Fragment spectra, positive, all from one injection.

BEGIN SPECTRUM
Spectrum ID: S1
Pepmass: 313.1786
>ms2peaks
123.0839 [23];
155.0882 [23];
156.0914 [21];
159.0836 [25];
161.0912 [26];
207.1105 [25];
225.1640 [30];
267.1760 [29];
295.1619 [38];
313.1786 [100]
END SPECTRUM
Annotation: Ion formula probably C20H25O3+. This scan alone may not settle the call. Much of the strong signal is not assigned to this ion. RT = 439 s

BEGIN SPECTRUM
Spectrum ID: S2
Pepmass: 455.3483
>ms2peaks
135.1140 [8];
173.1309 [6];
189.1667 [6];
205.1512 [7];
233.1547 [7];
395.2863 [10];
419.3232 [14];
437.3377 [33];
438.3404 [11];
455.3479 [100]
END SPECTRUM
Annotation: Mass differences fit H2O to 437.3377. Low-mass fragments fit 173.1309 C13H17+. No confident formula. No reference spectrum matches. RT = 439 s

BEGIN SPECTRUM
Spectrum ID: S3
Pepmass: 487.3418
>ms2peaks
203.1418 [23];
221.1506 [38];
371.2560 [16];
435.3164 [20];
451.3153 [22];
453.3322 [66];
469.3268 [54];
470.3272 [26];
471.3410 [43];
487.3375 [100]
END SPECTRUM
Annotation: Ion formula C30H47O5+; adduct and structure open. This scan alone may not settle the call. RT = 438 s

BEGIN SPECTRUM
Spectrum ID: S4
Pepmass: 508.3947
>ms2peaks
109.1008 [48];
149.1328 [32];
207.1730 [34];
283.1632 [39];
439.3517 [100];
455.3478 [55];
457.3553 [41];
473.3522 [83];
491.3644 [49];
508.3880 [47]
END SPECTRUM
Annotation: Low-mass fragments fit 109.1008 C8H13+. No confident formula. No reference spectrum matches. RT = 439 s

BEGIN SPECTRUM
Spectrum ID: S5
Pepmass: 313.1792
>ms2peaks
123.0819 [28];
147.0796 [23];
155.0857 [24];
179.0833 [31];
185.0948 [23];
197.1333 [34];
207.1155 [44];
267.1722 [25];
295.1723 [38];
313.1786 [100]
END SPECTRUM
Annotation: Ion formula probably C20H25O3+. This scan alone may not settle the call. RT = 438 s

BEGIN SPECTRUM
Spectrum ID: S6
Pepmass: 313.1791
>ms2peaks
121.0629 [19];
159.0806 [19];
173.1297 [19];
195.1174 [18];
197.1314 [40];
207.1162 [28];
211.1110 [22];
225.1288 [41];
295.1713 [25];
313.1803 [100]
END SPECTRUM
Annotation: No confident formula. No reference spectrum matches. RT = 438 s

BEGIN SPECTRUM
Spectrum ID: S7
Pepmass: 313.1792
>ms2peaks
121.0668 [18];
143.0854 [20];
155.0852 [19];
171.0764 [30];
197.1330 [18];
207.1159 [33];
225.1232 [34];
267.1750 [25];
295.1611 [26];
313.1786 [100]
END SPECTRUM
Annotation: Ion formula probably C20H25O3+. This scan alone may not settle the call. RT = 437 s

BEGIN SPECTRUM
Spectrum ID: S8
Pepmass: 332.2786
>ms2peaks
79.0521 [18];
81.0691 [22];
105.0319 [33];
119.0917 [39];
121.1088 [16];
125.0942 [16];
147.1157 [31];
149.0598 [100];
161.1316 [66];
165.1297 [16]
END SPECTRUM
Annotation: Low-mass fragments fit 81.0691 C6H9+. No confident formula. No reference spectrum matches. RT = 445 s

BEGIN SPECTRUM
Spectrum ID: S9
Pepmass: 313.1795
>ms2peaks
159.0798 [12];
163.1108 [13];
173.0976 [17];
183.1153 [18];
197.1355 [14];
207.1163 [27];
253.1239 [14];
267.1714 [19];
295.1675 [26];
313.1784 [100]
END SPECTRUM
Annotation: Ion formula probably C20H25O3+. This scan alone may not settle the call. RT = 437 s

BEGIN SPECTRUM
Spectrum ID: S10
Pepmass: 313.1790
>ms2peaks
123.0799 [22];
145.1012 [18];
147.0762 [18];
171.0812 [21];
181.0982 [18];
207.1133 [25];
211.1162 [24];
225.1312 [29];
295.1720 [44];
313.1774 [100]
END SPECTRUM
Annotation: Ion formula probably C20H25O3+. This scan alone may not settle the call. RT = 436 s

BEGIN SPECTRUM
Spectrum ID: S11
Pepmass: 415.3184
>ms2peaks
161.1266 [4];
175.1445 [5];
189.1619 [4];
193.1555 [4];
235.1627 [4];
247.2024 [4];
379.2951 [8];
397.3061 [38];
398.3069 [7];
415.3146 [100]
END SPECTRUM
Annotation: Mass differences fit H2O to 397.3061. Candidate ion formulas, none certain: C27H43O3+ (score 0.93, explains 35%). If C27H43O3+: assigned ions: 397.3061 C27H41O2+, 189.1619 C14H21+. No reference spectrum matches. RT = 440 s

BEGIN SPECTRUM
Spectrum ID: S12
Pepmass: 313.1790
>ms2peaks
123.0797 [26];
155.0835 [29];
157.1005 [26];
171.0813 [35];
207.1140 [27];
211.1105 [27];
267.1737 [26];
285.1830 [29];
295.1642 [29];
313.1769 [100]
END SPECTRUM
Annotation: Ion formula probably C20H25O3+. May be an in-source fragment. RT = 436 s.
Fragment ions: 313.1769 = C20H25O3+ (precursor) | 285.1830 = C19H25O2+ (loss of CO) | 267.1737 = C19H23O+ (loss of CH2O2) | 211.1105 = C15H15O+ (loss of C5H10O2) | 157.1005 = C12H13+ (loss of C8H12O3) | 155.0835 = C12H11+ (loss of C8H14O3) | 123.0797 = C8H11O+ (loss of C12H14O2)

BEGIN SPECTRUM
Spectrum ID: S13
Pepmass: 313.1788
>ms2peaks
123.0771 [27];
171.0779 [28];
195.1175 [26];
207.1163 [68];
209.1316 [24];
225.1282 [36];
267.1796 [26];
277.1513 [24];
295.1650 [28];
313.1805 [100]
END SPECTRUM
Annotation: No confident formula. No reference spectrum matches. RT = 439 s

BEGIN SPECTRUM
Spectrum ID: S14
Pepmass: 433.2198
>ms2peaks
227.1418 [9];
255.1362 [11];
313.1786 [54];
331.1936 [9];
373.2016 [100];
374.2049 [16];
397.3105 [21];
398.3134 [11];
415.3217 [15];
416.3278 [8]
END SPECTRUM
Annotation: Ion formula C24H33O7+; adduct and structure open. May be an in-source fragment. RT = 444 s

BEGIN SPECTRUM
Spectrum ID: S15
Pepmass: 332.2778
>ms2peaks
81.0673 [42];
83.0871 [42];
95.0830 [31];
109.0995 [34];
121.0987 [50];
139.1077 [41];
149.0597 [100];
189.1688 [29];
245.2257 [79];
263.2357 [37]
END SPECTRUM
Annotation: Ion formula probably C18H38NO4+. Much of the strong signal is not assigned to this ion. RT = 444 s

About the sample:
Source: Euphorbia abdelkuri
Instrument: maXis
Study design: Pooled ethyl acetate extracts of 43 Euphorbia species from a botanical garden greenhouse were profiled by LC-MS/MS to compare specialized metabolite diversity across species and subgeneric clades. The design is a species survey with one pooled extract per species.
Sample: method: LC-MS/MS reverse phase C18, ESI positive, qTOF maXis II; setting: botanical garden greenhouse; extract: ethyl acetate then acetonitrile; material: whole plant, pooled specimens
Dataset: Metabolomic profiles of 43 Euphorbia species
Keywords: Euphorbia, LC-MS
